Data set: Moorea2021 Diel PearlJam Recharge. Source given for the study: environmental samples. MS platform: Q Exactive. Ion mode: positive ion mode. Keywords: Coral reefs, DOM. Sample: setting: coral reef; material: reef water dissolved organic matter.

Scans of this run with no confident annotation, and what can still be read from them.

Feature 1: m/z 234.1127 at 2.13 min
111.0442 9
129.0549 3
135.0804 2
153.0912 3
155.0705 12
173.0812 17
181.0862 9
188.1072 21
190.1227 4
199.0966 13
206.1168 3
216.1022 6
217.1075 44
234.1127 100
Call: Tentative composition C13H16NO3+.

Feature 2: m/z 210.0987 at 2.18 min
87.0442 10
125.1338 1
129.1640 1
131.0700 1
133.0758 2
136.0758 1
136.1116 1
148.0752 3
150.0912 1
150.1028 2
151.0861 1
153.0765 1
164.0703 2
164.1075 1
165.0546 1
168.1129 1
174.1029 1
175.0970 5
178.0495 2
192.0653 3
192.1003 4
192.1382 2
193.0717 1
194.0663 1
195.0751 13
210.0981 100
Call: Tentative composition C8H12N5O2+. (p = 0.64).
Peak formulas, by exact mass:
  210.0981 precursor
  195.0751 C7H9N5O2+•
  193.0717 C8H9N4O2+ (loss of NH3)
  192.0653 C8H8N4O2+•
  178.0495 C7H6N4O2+•
  164.0703 C7H8N4O+•
  153.0765 C6H9N4O+ (loss of C2H3NO)
  148.0752 C7H8N4+•
  87.0442 C4H7O2+ (loss of C4H5N5)

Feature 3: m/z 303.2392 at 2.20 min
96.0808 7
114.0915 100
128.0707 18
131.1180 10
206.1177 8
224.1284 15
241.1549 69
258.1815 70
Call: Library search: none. Formula candidates: C14H31N4O3+ (71% of fragment height). Top candidate: [M+H]+ of C14H30N4O3. If C14H31N4O3+: main product ions: 258.1815 C12H24N3O3+, 131.1180 C6H15N2O+, 128.0707 C6H10NO2+, 114.0915 C6H12NO+, 96.0808 C6H10N+. Mass differences fit C2H7N to 258.1815.

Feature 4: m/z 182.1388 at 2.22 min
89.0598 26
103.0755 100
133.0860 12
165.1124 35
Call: [M+NH4]+ of C7H16O4, probably Triethylene glycol monomethyl ether, COCCOCCOCCO. Likely class: Organooxygen compounds. (p = 0.80).
Peak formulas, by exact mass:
  165.1124 C7H17O4+ (loss of NH3)
  133.0860 C6H13O3+ (loss of CH7NO)
  103.0755 C5H11O2+ from *CCOCCOC
  89.0598 C4H9O2+ (loss of C3H11NO2)
Ranked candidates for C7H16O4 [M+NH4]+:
  Triethylene glycol monomethyl ether, COCCOCCOCCO, p=80%
  not listed, p=20%

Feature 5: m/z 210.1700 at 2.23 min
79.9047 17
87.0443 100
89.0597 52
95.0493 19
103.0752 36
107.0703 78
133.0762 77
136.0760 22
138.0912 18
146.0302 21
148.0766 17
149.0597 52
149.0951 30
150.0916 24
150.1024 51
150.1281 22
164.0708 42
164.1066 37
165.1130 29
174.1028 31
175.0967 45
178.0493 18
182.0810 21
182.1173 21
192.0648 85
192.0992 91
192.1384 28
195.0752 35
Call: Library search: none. Formula: undetermined. Mass differences fit C2H7N to 165.1130. Low-mass fragments fit 150.1024 C8H12N3+, 107.0703 C4H11O3+.

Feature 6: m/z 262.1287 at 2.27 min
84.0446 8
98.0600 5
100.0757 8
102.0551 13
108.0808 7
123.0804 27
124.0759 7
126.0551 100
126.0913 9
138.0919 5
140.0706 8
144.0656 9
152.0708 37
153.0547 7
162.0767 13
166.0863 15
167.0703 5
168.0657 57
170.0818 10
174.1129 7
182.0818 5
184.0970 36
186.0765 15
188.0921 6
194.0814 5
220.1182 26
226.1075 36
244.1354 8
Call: Ion C11H20NO6+, likely [M+H]+ of C11H19NO6; structure open. (p = 0.86).
Peak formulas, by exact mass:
  226.1075 C11H16NO4+ (loss of 2 H2O)
  220.1182 C9H18NO5+ (loss of C2H2O)
  194.0814 C10H12NO3+ (loss of CH8O3)
  188.0921 C8H14NO4+ (loss of C3H6O2)
  186.0765 C8H12NO4+ (loss of C3H8O2)
  184.0970 C9H14NO3+ (loss of C2H6O3)
  182.0818 C9H12NO3+ (loss of C2H8O3)
  174.1129 C8H16NO3+ (loss of C3H4O3)
  170.0818 C8H12NO3+ (loss of C3H8O3)
  168.0657 C8H10NO3+ (loss of C3H10O3)
  167.0703 C9H11O3+ (loss of C2H9NO3)
  166.0863 C9H12NO2+ (loss of C2H8O4)
  162.0767 C6H12NO4+ (loss of C5H8O2)
  153.0547 C8H9O3+ (loss of C3H11NO3)
  152.0708 C8H10NO2+ (loss of C3H10O4)
  144.0656 C6H10NO3+ (loss of C5H10O3)
  140.0706 C7H10NO2+ (loss of C4H10O4)
  138.0919 C8H12NO+ (loss of C3H8O5)
  126.0913 C7H12NO+ (loss of C4H8O5)
  126.0551 C6H8NO2+ (loss of C5H12O4)
  124.0759 C7H10NO+ (loss of C4H10O5)
  123.0804 C8H11O+ (loss of C3H9NO5)
  108.0808 C7H10N+ (loss of C4H10O6)
  102.0551 C4H8NO2+ (loss of C7H12O4)
  100.0757 C5H10NO+ (loss of C6H10O5)
  98.0600 C5H8NO+ (loss of C6H12O5)
  84.0446 C4H6NO+ (loss of C7H14O5)

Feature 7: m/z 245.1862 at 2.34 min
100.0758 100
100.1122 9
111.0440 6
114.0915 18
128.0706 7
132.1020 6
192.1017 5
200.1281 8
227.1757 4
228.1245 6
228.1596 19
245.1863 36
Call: Tentatively N-(6-aminohexanoyl)-6-aminohexanoic acid, NCCCCCC(=O)NCCCCCC(=O)O or a related isomer (C12H24N2O3, [M+H]+). (p = 0.51).
Peak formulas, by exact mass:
  245.1863 precursor
  228.1596 C12H22NO3+ (loss of NH3)
  227.1757 C12H23N2O2+ (loss of H2O)
  200.1281 C10H18NO3+ (loss of C2H7N)
  132.1020 C6H14NO2+ (loss of C6H11NO)
  128.0706 C6H10NO2+ (loss of C6H15NO)
  114.0915 C6H12NO+ (loss of C6H13NO2)
  111.0440 C6H7O2+ (loss of C6H18N2O)
  100.1122 C6H14N+ (loss of C6H11NO3)
  100.0758 C5H10NO+ (loss of C7H15NO2)
Ranked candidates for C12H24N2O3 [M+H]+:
  N-(6-aminohexanoyl)-6-aminohexanoic acid, NCCCCCC(=O)NCCCCCC(=O)O, p=37%
  not listed, p=63%

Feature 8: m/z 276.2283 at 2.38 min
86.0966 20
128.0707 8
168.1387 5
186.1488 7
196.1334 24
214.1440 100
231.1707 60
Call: Ion formula C13H30N3O3+; adduct and structure open. This ion alone may not settle the call. Some main peaks are unassigned, so the spectrum may be mixed.
